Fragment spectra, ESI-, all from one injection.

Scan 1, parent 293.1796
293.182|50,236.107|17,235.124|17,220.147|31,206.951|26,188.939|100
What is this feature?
The ion is C14H29O4S-. This scan alone may not settle the call. Some main peaks are unassigned, so the spectrum may be mixed. Eluted at 432 s.

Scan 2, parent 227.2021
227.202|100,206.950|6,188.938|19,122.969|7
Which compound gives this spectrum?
The ion is C14H27O2-. Eluted at 480 s.

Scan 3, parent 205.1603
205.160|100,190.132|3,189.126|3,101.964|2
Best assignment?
Ion C14H21O-, likely [M-H]- of C14H22O; structure open. Eluted at 500 s.

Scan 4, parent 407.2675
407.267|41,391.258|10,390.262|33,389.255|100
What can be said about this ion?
Best ion formula, uncertain: C20H39O8-. This scan alone may not settle the call. Confidence 0.79. Eluted at 510 s.
Peak formulas, by exact mass: 389.255 = C20H37O7- loss of H2O | 407.267 = C20H39O8- precursor

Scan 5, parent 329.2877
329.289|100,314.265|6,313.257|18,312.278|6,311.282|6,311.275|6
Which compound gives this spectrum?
Best ion formula, uncertain: C20H41OS-. This scan alone may not settle the call. Confidence 0.78. Eluted at 514 s.
Peak formulas, by exact mass: 313.257 = C19H37OS- loss of CH4 | 329.289 = C20H41OS- precursor

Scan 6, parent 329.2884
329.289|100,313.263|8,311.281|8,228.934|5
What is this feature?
Best ion formula, uncertain: C20H41OS-. This scan alone may not settle the call. Eluted at 519 s.

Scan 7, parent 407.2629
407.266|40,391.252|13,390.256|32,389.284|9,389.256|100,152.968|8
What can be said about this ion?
Best ion formula, uncertain: C24H39O3S-. This scan alone may not settle the call. Eluted at 519 s.

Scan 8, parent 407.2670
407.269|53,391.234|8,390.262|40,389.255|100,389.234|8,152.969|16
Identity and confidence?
Precursor loses H2O to 389.255. Tentative formulas, best first: C20H39O8- (74% of fragment height). The first would be C20H40O8 as [M-H]-. Under C20H39O8-: fragment formulas: 391.234 C19H35O8-, 389.255 C20H37O7-, 152.969 C2HO8-. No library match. Eluted at 521 s.

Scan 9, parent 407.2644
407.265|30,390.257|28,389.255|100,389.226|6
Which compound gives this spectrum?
Best ion formula, uncertain: C20H39O8-. This scan alone may not settle the call. Confidence 0.79. Eluted at 523 s.
Peak formulas, by exact mass: 389.255 = C20H37O7- loss of H2O | 407.265 = C20H39O8- precursor

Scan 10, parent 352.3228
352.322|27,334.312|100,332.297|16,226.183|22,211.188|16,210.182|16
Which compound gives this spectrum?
Ion C22H42NO2-, likely [M-H]- of C22H43NO2; structure open. Confidence 0.85. Eluted at 527 s.
Peak formulas, by exact mass: 334.312 = C22H40NO- loss of H2O | 352.322 = C22H42NO2- precursor

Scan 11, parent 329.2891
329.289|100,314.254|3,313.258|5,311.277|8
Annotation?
Best ion formula, uncertain: C20H41OS-. This scan alone may not settle the call. Confidence 0.77. Eluted at 527 s.
Peak formulas, by exact mass: 311.277 = C20H39S- loss of H2O | 313.258 = C19H37OS- loss of CH4 | 329.289 = C20H41OS- precursor

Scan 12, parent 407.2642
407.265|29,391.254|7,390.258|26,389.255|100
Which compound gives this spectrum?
Best ion formula, uncertain: C20H39O8-. This scan alone may not settle the call. Confidence 0.82. Eluted at 527 s.
Peak formulas, by exact mass: 389.255 = C20H37O7- loss of H2O | 407.265 = C20H39O8- precursor

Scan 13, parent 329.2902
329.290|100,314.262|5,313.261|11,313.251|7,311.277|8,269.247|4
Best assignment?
Best ion formula, uncertain: C20H41OS-. This scan alone may not settle the call. Eluted at 529 s.

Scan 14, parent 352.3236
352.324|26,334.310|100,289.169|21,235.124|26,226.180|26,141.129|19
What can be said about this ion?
The ion is C22H42NO2-. This scan alone may not settle the call. Eluted at 529 s.

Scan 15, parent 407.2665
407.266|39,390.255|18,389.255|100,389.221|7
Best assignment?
Best ion formula, uncertain: C20H39O8-. This scan alone may not settle the call. Confidence 0.82. Eluted at 529 s.
Peak formulas, by exact mass: 389.255 = C20H37O7- loss of H2O | 407.266 = C20H39O8- precursor

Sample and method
Sample origin: Asparagopsis taxiformis
MS platform: Bruker timsTOF
Sampling year: 2023
Time: Spring
Material: gametophyte thalli
Sample metadata: fractiontype: D'; site: Bat galim
Dataset: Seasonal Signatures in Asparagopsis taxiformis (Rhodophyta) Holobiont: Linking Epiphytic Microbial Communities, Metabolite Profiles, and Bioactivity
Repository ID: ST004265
